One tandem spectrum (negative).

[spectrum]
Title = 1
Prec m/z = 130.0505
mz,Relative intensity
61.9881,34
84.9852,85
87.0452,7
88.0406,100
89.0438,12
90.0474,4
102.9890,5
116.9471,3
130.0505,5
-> Precursor loses C2H2O to 88.0406, C5H8 to 61.9881. RT 3.3 min. Collision energy 40.

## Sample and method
Source: Caenorhabditis elegans
Sample: treatment: heat shock; method: negative mode; fraction: 4-4.5 min; fractionation: fraction 4-4.5 min
Data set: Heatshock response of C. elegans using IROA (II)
